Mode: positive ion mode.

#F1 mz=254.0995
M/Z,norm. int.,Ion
87.0446,574,C4H7O2+
101.0601,51,C5H9O2+
172.0968,999,C8H14NO3+ loss of C2H3NaO2
173.1004,112,
186.1123,65,C9H16NO3+ loss of CHNaO2
194.0787,65,C8H13NNaO3+ loss of C2H4O2
254.0995,117,C10H17NNaO5+ (precursor)
[M+Na]+ of C10H17NO5; best candidate, uncertain: 2-[acetyl(2-acetyloxyethyl)amino]ethyl acetate, CC(=O)OCCN(CCOC(C)=O)C(C)=O. Class: Carboxylic acids and derivatives. Estimated probability 0.65. tR 411 s.
Candidates for C10H17NO5 [M+Na]+, with the chance of each: 2-[acetyl(2-acetyloxyethyl)amino]ethyl acetate, CC(=O)OCCN(CCOC(C)=O)C(C)=O: 0.65 | other: 0.35

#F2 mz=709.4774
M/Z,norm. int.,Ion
81.0705,361,C6H9+
83.0870,124,
93.0713,163,
95.0860,392,C7H11+
105.0712,44,
107.0871,116,
109.1029,148,
119.0864,82,C9H11+
121.1015,167,C9H13+
123.1186,102,
134.9818,999,CH5NaO4P+
135.1179,70,C10H15+
147.1180,43,C11H15+
337.2753,44,C21H37O3+
575.5045,211,
576.5098,50,
595.4784,49,
596.4838,52,
597.4847,904,
598.4901,496,
599.5018,461,C37H68NaO4+
709.4792,358,C38H71NaO8P+ (precursor)
Likely formula C38H71O8P ([M+Na]+, ion C38H71NaO8P+). Estimated probability 0.93. tR 413 s.
Candidates for C38H71O8P [M+Na]+, with the chance of each: CCCCCC=CCC=CCCCCCCCC(=O)OC(COC(=O)CCCCCCCCCCCCCCC)COP(=O)(O)OC: 0.30 | CCCC=CCC=CCCCCCCCC(=O)OC(COC(=O)CCCCCCCCCCCCCCCCC)COP(=O)(O)OC: 0.07 | other: 0.63

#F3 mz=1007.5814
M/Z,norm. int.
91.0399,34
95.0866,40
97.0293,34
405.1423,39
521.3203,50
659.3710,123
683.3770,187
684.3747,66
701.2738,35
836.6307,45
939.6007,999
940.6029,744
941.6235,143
Tentative composition C52H89NaO15P+. Another ion of the same compound would help confirm this. tR 414 s.

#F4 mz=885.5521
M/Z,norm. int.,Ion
473.1951,37,
474.2025,43,C27H28N3O5+
475.2107,51,
519.2397,82,C32H31N4O3+
520.2429,32,
547.2339,999,C33H31N4O4+
548.2369,404,
549.2397,48,
579.2597,140,C34H35N4O5+
580.2630,55,
606.2468,154,C35H34N4O6+•
607.2543,697,C35H35N4O6+
608.2579,286,
609.2618,38,
857.5558,41,C54H73N4O5+ loss of CO
858.5586,35,
885.5519,85,C55H73N4O6+ (precursor)
Likely formula C55H72N4O6 ([M+H]+, ion C55H73N4O6+). Class: Tetrapyrroles and derivatives. Estimated probability 0.89. tR 414 s.
Candidates for C55H72N4O6 [M+H]+, with the chance of each: C=CC1=C(C)C2=NC1=CC1=NC(=C(CC)C1=CO)C=c1[nH]c3c(c1C)C(=O)C(C(=O)OC)C=3C1=NC(=C2)C(C)C1CCC(=O)OCC=C(C)CCCC(C)CCCC(C)CCCC(C)C: 0.30 | C=CC1=C(C)C2=NC1=CC1=NC(=CC3=NC4=C(C5=NC(=C2)C(C)C5CCC(=O)OCC=C(C)CCCC(C)CCCC(C)CCCC(C)C)C(O)(C(=O)OC)C(=O)C4=C3C)C(CC)=C1C: 0.07 | C=CC1=C2C=C3N=C(C=c4[nH]c5c(c4C)C(=O)C(C(=O)OC)C=5C4=NC(=CC(=N2)C1=CO)C(C)C4CCC(=O)OCC=C(C)CCCC(C)CCCC(C)CCCC(C)C)C(CC)=C3C: 0.04 | other: 0.59

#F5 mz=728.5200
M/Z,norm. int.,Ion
79.0548,100,C6H7+
81.0705,368,C6H9+
83.0861,69,C6H11+
91.0548,71,C7H7+
93.0704,122,C7H9+
95.0860,360,C7H11+
105.0703,55,C8H9+
107.0859,95,C8H11+
109.1015,178,C8H13+
121.1014,101,C9H13+
123.1170,98,C9H15+
133.1013,84,C10H13+
134.9820,76,
135.1169,69,C10H15+
169.0260,93,C4H10O5P+
184.0733,94,C5H15NO4P+
263.2413,77,
598.4908,92,
599.5029,999,C39H67O4+
600.5065,516,
601.5132,96,
617.4538,94,C34H66O7P+
Likely CCCCCC=CCC=CCCCCCCCC(=O)OCC(COP(=O)(O)OC)OC(=O)CCCCCCCC=CCC=CCCCCC or a close isomer (C40H71O8P, [M+NH4]+). Estimated probability 0.72. tR 415 s.
Candidates for C40H71O8P [M+NH4]+, with the chance of each: CCCCCC=CCC=CCCCCCCCC(=O)OCC(COP(=O)(O)OC)OC(=O)CCCCCCCC=CCC=CCCCCC: 0.72 | CCC=CCC=CCC=CCCCCCCCCCC(=O)OC(COC(=O)CCCCCCCC=CCCCCCC)COP(=O)(O)OC: 0.03 | other: 0.25

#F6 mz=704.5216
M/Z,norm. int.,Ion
79.0557,44,
81.0705,269,C6H9+
83.0870,95,
85.1017,98,C6H13+
93.0705,73,C7H9+
95.0860,296,C7H11+
97.1027,54,
109.1015,110,C8H13+
113.0016,42,
121.1028,65,
123.1184,57,
133.1024,34,
137.1339,40,
169.0263,108,C4H10O5P+
239.2401,43,
574.4897,103,
575.5026,999,C37H67O4+
576.5071,480,
577.5099,107,
Likely formula C38H71O8P ([M+NH4]+, ion C38H75NO8P+). Estimated probability 0.97. tR 415 s.
Candidates for C38H71O8P [M+NH4]+, with the chance of each: CCCCCC=CCC=CCCCCCCCC(=O)OC(COC(=O)CCCCCCCCCCCCCCC)COP(=O)(O)OC: 0.30 | CCCCCC=CCC=CCCCCCCCC(=O)OCC(COP(=O)(O)OC)OC(=O)CCCCCCCCCCCCCCC (in silico): 0.04 | other: 0.66

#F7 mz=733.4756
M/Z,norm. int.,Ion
79.0550,59,C6H7+
81.0705,178,C6H9+
83.0870,40,
93.0704,69,C7H9+
95.0861,167,C7H11+
107.0872,39,
109.1016,67,C8H13+
121.1028,49,
123.1185,41,
134.9819,999,CH5NaO4P+
184.0759,63,
263.2406,30,
453.2453,45,
599.5002,124,C37H68NaO4+
600.5076,74,
620.4730,99,
621.4844,770,
622.4884,420,
623.4947,62,
733.4769,295,C40H71NaO8P+ (precursor)
[M+Na]+ of C40H71O8P; a weak lead is CCCCCC=CCC=CCCCCCCCC(=O)OCC(COP(=O)(O)OC)OC(=O)CCCCCCCC=CCC=CCCCCC or something close to it. A better scan would help confirm this. Estimated probability 0.53. tR 415 s.
Candidates for C40H71O8P [M+Na]+, with the chance of each: CCCCCC=CCC=CCCCCCCCC(=O)OCC(COP(=O)(O)OC)OC(=O)CCCCCCCC=CCC=CCCCCC: 0.53 | CCC=CCC=CCC=CCCCCCCCCCC(=O)OC(COC(=O)CCCCCCCC=CCCCCCC)COP(=O)(O)OC: 0.03 | other: 0.44

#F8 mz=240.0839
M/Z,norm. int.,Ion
86.0614,49,
87.0446,681,C4H7O2+
158.0812,250,C7H12NO3+ loss of C2H3NaO2
172.0968,999,C8H14NO3+ loss of CHNaO2
173.1004,128,
240.0843,74,C9H15NNaO5+ (precursor)
Likely formula C9H15NO5 ([M+Na]+, ion C9H15NNaO5+). Another ion of the same compound would help confirm this. Estimated probability 0.88. tR 416 s.

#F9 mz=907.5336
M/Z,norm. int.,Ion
525.2257,143,
526.2286,50,
553.2208,999,C33H30N4NaO3+
554.2238,403,
555.2260,35,
629.2372,118,C35H34N4NaO6+
630.2413,48,
907.5343,60,C55H72N4NaO6+ (precursor)
Tentative composition C55H72N4NaO6+. Estimated probability 0.51. tR 417 s.
Candidates for C55H72N4O6 [M+Na]+, with the chance of each: Pheophytin-b, C=Cc1c(C)c2cc3nc(c4c5[nH]c(cc6nc(cc1[nH]2)C(C=O)=C6CC)c(C)c5C(=O)C4C(=O)OC)C(CCC(=O)OCC=C(C)CCCC(C)CCCC(C)CCCC(C)C)C3C: 0.13 | other: 0.87

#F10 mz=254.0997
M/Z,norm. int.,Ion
87.0446,527,C4H7O2+
101.0601,40,C5H9O2+
172.0967,999,C8H14NO3+ loss of C2H3NaO2
173.1003,104,
186.1124,69,C9H16NO3+ loss of CHNaO2
194.0787,62,C8H13NNaO3+ loss of C2H4O2
254.0994,142,C10H17NNaO5+ (precursor)
[M+Na]+ of C10H17NO5; best candidate, uncertain: 2-[acetyl(2-acetyloxyethyl)amino]ethyl acetate, CC(=O)OCCN(CCOC(C)=O)C(C)=O. Class: Carboxylic acids and derivatives. Estimated probability 0.65. tR 418 s.
Candidates for C10H17NO5 [M+Na]+, with the chance of each: 2-[acetyl(2-acetyloxyethyl)amino]ethyl acetate, CC(=O)OCCN(CCOC(C)=O)C(C)=O: 0.65 | other: 0.35

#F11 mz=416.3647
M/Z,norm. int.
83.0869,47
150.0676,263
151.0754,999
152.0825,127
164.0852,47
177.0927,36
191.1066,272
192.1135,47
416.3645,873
Fragments with one fitting formula: 152.0825 C7H10N3O+. Formula candidates: C24H51NO2P+ (49% of fragment height). tR 418 s.

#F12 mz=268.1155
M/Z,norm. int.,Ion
87.0446,470,C4H7O2+
88.0488,31,
98.9845,128,
101.0601,580,C5H9O2+
172.0967,690,C8H14NO3+ loss of C3H5NaO2
173.1028,85,
186.1124,999,C9H16NO3+ loss of C2H3NaO2
187.1186,131,
194.0811,49,C10H12NO3+ loss of CH7NaO2
208.0979,65,C11H14NO3+ loss of H5NaO2
Likely formula C11H19NO5 ([M+Na]+, ion C11H19NNaO5+). Class: Carboxylic acids and derivatives. Another ion of the same compound would help confirm this. Estimated probability 0.82. tR 418 s.

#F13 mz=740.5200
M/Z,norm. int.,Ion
79.0556,90,
81.0705,383,C6H9+
83.0870,85,
91.0547,74,C7H7+
93.0704,152,C7H9+
95.0860,371,C7H11+
107.0859,98,C8H11+
109.1016,205,C8H13+
119.0859,78,C9H11+
121.1014,136,C9H13+
123.1186,103,
133.1013,91,C10H13+
135.1186,89,
184.0732,95,C5H15NO4P+
262.2529,756,C18H32N+
306.2806,69,C20H36NO+
544.5085,143,C36H66NO2+
551.5155,61,
562.5181,83,
599.5028,999,C39H67O4+
600.5065,422,
601.5104,87,
Tentative composition C41H75NO8P+. Class: Glycerophospholipids. A better scan would help confirm this. Estimated probability 0.83. tR 419 s.

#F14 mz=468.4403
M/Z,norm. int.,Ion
81.0711,43,
83.0868,51,
85.0661,49,
95.0868,22,
102.0929,173,
109.1027,45,
111.1181,19,
123.1186,59,
311.2944,493,C20H39O2+
312.2975,120,
328.3207,120,C20H42NO2+
368.3524,633,C23H46NO2+
369.3547,194,
451.4586,60,
468.4413,999,C29H58NO3+ (precursor)
[M+H]+ of C29H57NO3; a weak lead is CCCCCCCCCCCCCCCCCC(=O)OCCN1C(C)(C)CC(O)CC1(C)C or something close to it. Class: Fatty Acyls. A better scan would help confirm this. Estimated probability 0.70. tR 420 s.
Candidates for C29H57NO3 [M+H]+, with the chance of each: CCCCCCCCCCCCCCCCCC(=O)OCCN1C(C)(C)CC(O)CC1(C)C: 0.70 | other: 0.30

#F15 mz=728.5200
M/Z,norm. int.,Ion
79.0549,109,C6H7+
81.0705,411,C6H9+
83.0861,80,C6H11+
91.0548,68,C7H7+
93.0704,165,C7H9+
95.0860,381,C7H11+
107.0858,94,C8H11+
109.1015,171,C8H13+
119.0859,65,C9H11+
121.1014,102,C9H13+
123.1169,101,C9H15+
133.1012,62,C10H13+
134.9819,75,
135.1168,66,C10H15+
169.0258,100,C4H10O5P+
184.0733,105,C5H15NO4P+
263.2366,81,C18H31O+
598.4910,82,
599.5029,999,C39H67O4+
600.5066,541,
601.5113,100,
617.4540,70,C34H66O7P+
Likely CCCCCC=CCC=CCCCCCCCC(=O)OCC(COP(=O)(O)OC)OC(=O)CCCCCCCC=CCC=CCCCCC or a close isomer (C40H71O8P, [M+NH4]+). Estimated probability 0.72. tR 421 s.
Candidates for C40H71O8P [M+NH4]+, with the chance of each: CCCCCC=CCC=CCCCCCCCC(=O)OCC(COP(=O)(O)OC)OC(=O)CCCCCCCC=CCC=CCCCCC: 0.72 | CCC=CCC=CCC=CCCCCCCCCCC(=O)OC(COC(=O)CCCCCCCC=CCCCCCC)COP(=O)(O)OC: 0.03 | other: 0.25

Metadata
Species: Zea mays
MS platform: Q-Exactive
Study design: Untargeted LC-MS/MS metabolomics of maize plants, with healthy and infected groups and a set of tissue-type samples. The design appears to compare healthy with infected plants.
Health: healthy
Method: Q-Exactive LC-MS/MS
Project: 3D-Maize I
MassIVE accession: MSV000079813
